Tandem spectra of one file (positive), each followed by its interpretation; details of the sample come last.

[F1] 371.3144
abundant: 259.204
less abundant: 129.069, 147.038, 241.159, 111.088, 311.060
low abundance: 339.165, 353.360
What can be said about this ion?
Ion formula probably C22H43O4+. This scan alone may not settle the call. Much of the strong signal is not assigned to this ion. Eluted at 11.7 min.

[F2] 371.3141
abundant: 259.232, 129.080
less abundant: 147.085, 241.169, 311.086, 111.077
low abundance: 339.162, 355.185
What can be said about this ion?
Ion formula probably C22H43O4+. This scan alone may not settle the call. Much of the strong signal is not assigned to this ion. Eluted at 11.7 min.

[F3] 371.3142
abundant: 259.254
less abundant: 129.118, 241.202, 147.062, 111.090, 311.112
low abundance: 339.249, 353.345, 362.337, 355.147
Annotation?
Ion formula probably C22H43O4+. This scan alone may not settle the call. Much of the strong signal is not assigned to this ion. Eluted at 11.7 min.

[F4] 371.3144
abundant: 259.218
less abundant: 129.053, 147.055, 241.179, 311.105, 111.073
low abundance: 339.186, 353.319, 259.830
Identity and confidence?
Ion formula probably C22H43O4+. This scan alone may not settle the call. Much of the strong signal is not assigned to this ion. Eluted at 11.7 min.

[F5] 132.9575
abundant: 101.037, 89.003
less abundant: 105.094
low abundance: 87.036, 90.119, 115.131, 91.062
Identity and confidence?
Likely inorganic or metal-containing ion. This scan alone may not settle the call. Eluted at 11.7 min.

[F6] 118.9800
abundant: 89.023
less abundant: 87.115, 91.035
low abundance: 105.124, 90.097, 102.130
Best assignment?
Likely inorganic or metal-containing ion. This scan alone may not settle the call. Eluted at 11.7 min.

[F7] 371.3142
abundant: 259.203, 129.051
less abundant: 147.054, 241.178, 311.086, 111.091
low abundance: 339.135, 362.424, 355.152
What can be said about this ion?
Ion formula probably C22H43O4+. This scan alone may not settle the call. Much of the strong signal is not assigned to this ion. Eluted at 11.7 min.

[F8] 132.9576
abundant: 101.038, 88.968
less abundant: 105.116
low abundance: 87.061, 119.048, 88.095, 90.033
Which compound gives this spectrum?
Likely inorganic or metal-containing ion. This scan alone may not settle the call. Eluted at 11.7 min.

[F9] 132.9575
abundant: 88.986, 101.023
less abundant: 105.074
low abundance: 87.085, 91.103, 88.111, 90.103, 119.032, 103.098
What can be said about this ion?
Likely inorganic or metal-containing ion. This scan alone may not settle the call. Eluted at 11.5 min.

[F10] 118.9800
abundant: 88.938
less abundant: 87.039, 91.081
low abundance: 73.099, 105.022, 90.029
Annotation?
Likely inorganic or metal-containing ion. This scan alone may not settle the call. Eluted at 11.6 min.

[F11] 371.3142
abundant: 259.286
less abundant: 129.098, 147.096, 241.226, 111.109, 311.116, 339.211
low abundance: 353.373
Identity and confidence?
Ion formula probably C22H43O4+. This scan alone may not settle the call. Much of the strong signal is not assigned to this ion. Eluted at 11.7 min.

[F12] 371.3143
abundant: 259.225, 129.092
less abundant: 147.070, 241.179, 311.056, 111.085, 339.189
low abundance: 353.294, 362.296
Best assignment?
Ion formula probably C22H43O4+. This scan alone may not settle the call. Eluted at 11.7 min.
Peak formulas, by exact mass: m/z 129.092 C7H13O2+ | m/z 241.179 C14H25O3+ | m/z 259.225 C15H31O3+

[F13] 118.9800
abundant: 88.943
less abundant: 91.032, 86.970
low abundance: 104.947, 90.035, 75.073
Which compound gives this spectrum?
Likely inorganic or metal-containing ion. Eluted at 11.6 min.

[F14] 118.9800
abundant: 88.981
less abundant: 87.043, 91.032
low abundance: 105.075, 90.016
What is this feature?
Likely inorganic or metal-containing ion. This scan alone may not settle the call. Eluted at 11.5 min.

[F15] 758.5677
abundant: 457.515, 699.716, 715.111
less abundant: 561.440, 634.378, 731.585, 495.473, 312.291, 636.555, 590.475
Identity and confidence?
Ion formula probably C42H81NO8P+. This scan alone may not settle the call. Eluted at 11.8 min.

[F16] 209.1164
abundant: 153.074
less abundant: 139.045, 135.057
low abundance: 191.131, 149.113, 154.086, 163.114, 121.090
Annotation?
Ion formula probably C12H17O3+. This scan alone may not settle the call. Much of the strong signal is not assigned to this ion. Eluted at 11.6 min.

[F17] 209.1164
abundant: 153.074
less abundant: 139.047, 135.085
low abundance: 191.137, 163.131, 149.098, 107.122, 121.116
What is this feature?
Ion formula probably C12H17O3+. This scan alone may not settle the call. Much of the strong signal is not assigned to this ion. Eluted at 11.6 min.

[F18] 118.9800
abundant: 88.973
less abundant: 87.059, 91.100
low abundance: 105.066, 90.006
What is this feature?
Likely inorganic or metal-containing ion. This scan alone may not settle the call. Eluted at 11.6 min.

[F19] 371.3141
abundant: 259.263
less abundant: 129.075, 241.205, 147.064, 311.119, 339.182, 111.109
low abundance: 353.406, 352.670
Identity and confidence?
Ion formula probably C22H43O4+. This scan alone may not settle the call. Eluted at 11.6 min.
Peak formulas, by exact mass: m/z 147.064 C6H11O4+ | m/z 259.263 C16H35O2+

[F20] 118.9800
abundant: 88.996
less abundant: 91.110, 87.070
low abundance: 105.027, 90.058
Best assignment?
Likely inorganic or metal-containing ion. This scan alone may not settle the call. Eluted at 11.5 min.

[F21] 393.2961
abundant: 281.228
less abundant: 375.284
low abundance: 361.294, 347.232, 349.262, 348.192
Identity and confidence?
Ion formula probably C22H42NaO4+. Another ion of the same compound would help confirm this. Eluted at 11.7 min.

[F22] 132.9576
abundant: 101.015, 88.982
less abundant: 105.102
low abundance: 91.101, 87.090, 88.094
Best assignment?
Likely inorganic or metal-containing ion. This scan alone may not settle the call. Eluted at 11.7 min.

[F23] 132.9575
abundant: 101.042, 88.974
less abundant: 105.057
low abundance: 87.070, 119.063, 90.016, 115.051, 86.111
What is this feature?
Likely inorganic or metal-containing ion. This scan alone may not settle the call. Eluted at 11.7 min.

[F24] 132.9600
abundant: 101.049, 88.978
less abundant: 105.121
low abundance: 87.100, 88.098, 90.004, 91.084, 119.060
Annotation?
Likely inorganic or metal-containing ion. This scan alone may not settle the call. Eluted at 11.7 min.

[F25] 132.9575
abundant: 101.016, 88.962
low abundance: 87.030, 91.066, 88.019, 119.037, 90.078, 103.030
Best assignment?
Likely inorganic or metal-containing ion. This scan alone may not settle the call. Eluted at 11.6 min.

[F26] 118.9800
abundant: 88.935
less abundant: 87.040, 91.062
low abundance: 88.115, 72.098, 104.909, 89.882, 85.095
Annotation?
Likely inorganic or metal-containing ion. This scan alone may not settle the call. Eluted at 11.6 min.

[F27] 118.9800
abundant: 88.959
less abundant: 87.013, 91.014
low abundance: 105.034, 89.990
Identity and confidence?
Likely inorganic or metal-containing ion. This scan alone may not settle the call. Eluted at 11.7 min.

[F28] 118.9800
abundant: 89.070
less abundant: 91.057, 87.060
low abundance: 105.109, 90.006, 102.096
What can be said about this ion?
Likely inorganic or metal-containing ion. This scan alone may not settle the call. Eluted at 11.7 min.

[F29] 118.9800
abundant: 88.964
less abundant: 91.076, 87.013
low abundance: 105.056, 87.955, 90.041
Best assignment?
Likely inorganic or metal-containing ion. This scan alone may not settle the call. Eluted at 11.6 min.

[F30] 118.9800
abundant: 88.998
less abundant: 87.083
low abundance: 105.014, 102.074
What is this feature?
Likely inorganic or metal-containing ion. This scan alone may not settle the call. Eluted at 11.6 min.

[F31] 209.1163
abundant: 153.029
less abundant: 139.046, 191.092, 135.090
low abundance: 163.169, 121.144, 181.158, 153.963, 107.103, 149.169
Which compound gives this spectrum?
The ion is C12H17O3+. This scan alone may not settle the call. Much of the strong signal is not assigned to this ion. Eluted at 11.6 min.

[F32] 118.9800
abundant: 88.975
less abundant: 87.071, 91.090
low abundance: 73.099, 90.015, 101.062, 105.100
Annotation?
Likely inorganic or metal-containing ion. This scan alone may not settle the call. Eluted at 11.7 min.

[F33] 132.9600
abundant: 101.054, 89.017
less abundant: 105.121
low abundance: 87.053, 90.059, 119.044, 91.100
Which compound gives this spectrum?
Likely inorganic or metal-containing ion. This scan alone may not settle the call. Eluted at 11.8 min.

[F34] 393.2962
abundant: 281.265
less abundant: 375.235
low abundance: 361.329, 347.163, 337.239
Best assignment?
Ion formula probably C22H42NaO4+. Another ion of the same compound would help confirm this. Eluted at 11.7 min.

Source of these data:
Organism: Homo sapiens
Instrument: LTQ Orbitrap Velos (Thermo Scientific)
Material: maternal plasma
Data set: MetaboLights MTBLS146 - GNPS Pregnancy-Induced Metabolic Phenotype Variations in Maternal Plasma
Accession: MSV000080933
